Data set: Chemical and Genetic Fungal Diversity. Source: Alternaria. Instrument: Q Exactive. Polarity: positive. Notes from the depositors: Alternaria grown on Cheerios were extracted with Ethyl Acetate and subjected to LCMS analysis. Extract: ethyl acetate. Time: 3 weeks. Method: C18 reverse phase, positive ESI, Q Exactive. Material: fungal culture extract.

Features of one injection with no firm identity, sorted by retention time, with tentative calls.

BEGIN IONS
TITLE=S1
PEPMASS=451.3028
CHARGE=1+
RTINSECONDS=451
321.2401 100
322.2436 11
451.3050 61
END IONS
Best ion formula, uncertain: C24H44NaO6+.
Assigned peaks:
- 321.2401 C18H34NaO3+
- 451.3050 C24H44NaO6+ precursor

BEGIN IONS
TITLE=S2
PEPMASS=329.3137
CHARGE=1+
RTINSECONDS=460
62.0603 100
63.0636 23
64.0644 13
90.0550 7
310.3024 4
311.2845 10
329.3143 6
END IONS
Low-mass fragments fit 90.0550 C3H8NO2+, 62.0603 C2H8NO+. No formula scored well. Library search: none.

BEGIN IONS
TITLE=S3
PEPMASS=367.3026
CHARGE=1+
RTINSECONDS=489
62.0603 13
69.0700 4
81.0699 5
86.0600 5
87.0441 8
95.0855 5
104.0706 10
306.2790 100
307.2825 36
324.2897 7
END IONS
Low-mass fragments fit 104.0706 C4H10NO2+, 87.0441 C4H7O2+, 81.0699 C6H9+, 62.0603 C2H8NO+. No formula scored well. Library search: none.

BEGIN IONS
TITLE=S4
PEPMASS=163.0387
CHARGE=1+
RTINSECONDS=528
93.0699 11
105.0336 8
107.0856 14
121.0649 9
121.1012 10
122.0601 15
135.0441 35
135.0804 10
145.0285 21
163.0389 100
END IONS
Mass differences fit H2O to 145.0285, CO to 135.0441. No formula scored well. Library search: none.

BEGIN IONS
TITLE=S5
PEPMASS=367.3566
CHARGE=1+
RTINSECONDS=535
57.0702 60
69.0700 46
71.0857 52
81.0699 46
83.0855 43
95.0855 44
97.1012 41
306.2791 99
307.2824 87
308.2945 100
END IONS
The ion is C24H47O2+. Class: Fatty Acyls.
Assigned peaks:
- 57.0702 C4H9+
- 69.0700 C5H9+
- 71.0857 C5H11+
- 81.0699 C6H9+
- 83.0855 C6H11+
- 95.0855 C7H11+
- 97.1012 C7H13+

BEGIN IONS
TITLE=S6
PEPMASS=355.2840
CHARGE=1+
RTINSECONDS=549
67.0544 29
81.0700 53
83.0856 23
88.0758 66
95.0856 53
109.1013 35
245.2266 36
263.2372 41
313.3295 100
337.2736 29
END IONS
The ion is C21H39O4+.
Assigned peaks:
- 67.0544 C5H7+
- 81.0700 C6H9+
- 83.0856 C6H11+
- 95.0856 C7H11+
- 109.1013 C8H13+
- 245.2266 C18H29+
- 263.2372 C18H31O+ loss of C3H8O3
- 337.2736 C21H37O3+ loss of H2O

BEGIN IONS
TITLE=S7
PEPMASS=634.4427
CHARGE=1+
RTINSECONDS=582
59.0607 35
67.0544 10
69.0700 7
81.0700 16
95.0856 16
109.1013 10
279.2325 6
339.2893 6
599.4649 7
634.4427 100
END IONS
Low-mass fragments fit 109.1013 C8H13+, 95.0856 C7H11+, 81.0700 C6H9+, 69.0700 C5H9+, 67.0544 C5H7+, 59.0607 C2H7N2+. Formula candidates: C35H60N3O7+ 0.18. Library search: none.

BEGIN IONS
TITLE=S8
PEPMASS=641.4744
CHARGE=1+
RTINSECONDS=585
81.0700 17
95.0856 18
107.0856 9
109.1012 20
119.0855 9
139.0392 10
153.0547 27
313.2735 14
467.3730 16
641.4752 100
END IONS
Best ion formula, uncertain: C40H65O6+.
Possible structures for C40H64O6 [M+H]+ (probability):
- CCCCCC=CCC=CCCCCCCCC(=O)OCC(C)CCCC(C)C1=CCC2(C)OC3=C(CC12)C(=O)C(OC)CC3O (in silico) (0.11)
- other (0.89)
Assigned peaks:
- 81.0700 C6H9+
- 95.0856 C7H11+
- 107.0856 C8H11+
- 109.1012 C8H13+
- 119.0855 C9H11+
- 139.0392 C7H7O3+
- 153.0547 C8H9O3+
- 313.2735 C19H37O3+
- 467.3730 C28H51O5+
- 641.4752 C40H65O6+ precursor

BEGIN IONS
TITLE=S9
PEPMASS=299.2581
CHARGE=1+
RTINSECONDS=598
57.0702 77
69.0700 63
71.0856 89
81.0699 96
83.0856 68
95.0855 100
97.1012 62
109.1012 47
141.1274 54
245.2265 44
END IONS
Likely formula C18H34O3 ([M+H]+, ion C18H35O3+). Class: Fatty Acyls.
Possible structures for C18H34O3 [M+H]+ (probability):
- 9-Oxooctadecanoic acid, CCCCCCCCCC(=O)CCCCCCCC(=O)O (0.46)
- 10-Oxooctadecanoic acid, CCCCCCCCC(=O)CCCCCCCCC(=O)O (0.05)
- FA 18:1+1O, CCCCCCCCC1OC1CCCCCCCC(=O)O (0.04)
- other (0.45)
Assigned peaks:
- 57.0702 C4H9+
- 69.0700 C5H9+
- 71.0856 C5H11+
- 81.0699 C6H9+
- 83.0856 C6H11+
- 95.0855 C7H11+
- 97.1012 C7H13+
- 109.1012 C8H13+
- 141.1274 C9H17O+
- 245.2265 C18H29+ loss of 3 H2O

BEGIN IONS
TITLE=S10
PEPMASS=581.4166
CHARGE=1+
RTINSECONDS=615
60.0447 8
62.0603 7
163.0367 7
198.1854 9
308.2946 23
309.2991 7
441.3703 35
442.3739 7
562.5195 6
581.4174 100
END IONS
The ion is C35H58NaO5+. This ion alone may not settle the call.

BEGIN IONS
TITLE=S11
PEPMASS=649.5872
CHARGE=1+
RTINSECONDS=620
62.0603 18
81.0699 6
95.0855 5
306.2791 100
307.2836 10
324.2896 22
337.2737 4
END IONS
Low-mass fragments fit 81.0699 C6H9+, 62.0603 C2H8NO+. Formula candidates: C40H77N2O4+ 0.32. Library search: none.

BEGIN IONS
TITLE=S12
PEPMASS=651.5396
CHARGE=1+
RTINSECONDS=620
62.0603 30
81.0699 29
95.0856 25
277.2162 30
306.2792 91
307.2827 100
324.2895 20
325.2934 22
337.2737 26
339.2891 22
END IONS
The ion is C39H72NO6+. Class: Glycerolipids. What was isolated is the M+1 isotope of that ion.

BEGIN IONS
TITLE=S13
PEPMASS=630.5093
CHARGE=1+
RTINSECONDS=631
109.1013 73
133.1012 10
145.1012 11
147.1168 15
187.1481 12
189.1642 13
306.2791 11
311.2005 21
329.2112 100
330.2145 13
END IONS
Likely formula C39H64O5 ([M+NH4]+, ion C39H68NO5+).
Assigned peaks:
- 109.1013 C8H13+
- 133.1012 C10H13+
- 145.1012 C11H13+
- 147.1168 C11H15+
- 187.1481 C14H19+
- 189.1642 C14H21+
- 306.2791 C20H36NO+
- 311.2005 C21H27O2+
- 329.2112 C21H29O3+

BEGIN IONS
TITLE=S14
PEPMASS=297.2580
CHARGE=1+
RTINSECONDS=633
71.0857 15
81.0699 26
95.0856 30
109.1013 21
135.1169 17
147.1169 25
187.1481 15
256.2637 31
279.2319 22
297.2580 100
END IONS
The ion is C22H33+.
Assigned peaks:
- 71.0857 C5H11+
- 81.0699 C6H9+
- 95.0856 C7H11+
- 109.1013 C8H13+
- 135.1169 C10H15+
- 147.1169 C11H15+
- 187.1481 C14H19+
- 297.2580 C22H33+ precursor

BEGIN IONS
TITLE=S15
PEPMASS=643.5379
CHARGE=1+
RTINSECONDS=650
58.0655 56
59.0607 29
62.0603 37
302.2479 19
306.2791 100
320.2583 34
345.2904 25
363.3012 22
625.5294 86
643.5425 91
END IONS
Low-mass fragments fit 62.0603 C2H8NO+, 59.0607 C2H7N2+, 58.0655 C3H8N+. No formula scored well. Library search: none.

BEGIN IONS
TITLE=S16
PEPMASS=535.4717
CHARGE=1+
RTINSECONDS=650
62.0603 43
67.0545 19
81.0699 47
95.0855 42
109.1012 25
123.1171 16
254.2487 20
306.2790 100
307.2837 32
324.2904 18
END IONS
Low-mass fragments fit 123.1171 C9H15+, 109.1012 C8H13+, 95.0855 C7H11+, 81.0699 C6H9+, 67.0545 C5H7+, 62.0603 C2H8NO+. No formula scored well. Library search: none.

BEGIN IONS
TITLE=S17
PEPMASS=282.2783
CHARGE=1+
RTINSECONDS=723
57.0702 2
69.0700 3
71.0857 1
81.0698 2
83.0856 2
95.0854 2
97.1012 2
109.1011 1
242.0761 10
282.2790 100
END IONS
The ion is C18H36NO+. Class: Fatty Acyls.
Assigned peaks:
- 57.0702 C4H9+
- 69.0700 C5H9+
- 71.0857 C5H11+
- 81.0698 C6H9+
- 83.0856 C6H11+
- 95.0854 C7H11+
- 97.1012 C7H13+
- 109.1011 C8H13+
- 282.2790 C18H36NO+ precursor

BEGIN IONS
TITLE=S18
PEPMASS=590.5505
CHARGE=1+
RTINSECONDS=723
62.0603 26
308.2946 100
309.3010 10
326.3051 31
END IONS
Tentatively 2-[(9Z)-octadecenoylamino]ethyl (9Z)-octadecenoate, CCCCCCCCC=CCCCCCCCC(=O)NCCOC(=O)CCCCCCCC=CCCCCCCCC or a related isomer (C38H71NO3, [M+H]+). Class: Fatty Acyls.
Possible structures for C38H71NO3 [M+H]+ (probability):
- 2-[(9Z)-octadecenoylamino]ethyl (9Z)-octadecenoate, CCCCCCCCC=CCCCCCCCC(=O)NCCOC(=O)CCCCCCCC=CCCCCCCCC (0.36)
- other (0.64)
Assigned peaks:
- 62.0603 C2H8NO+
- 308.2946 C20H38NO+
- 326.3051 C20H40NO2+
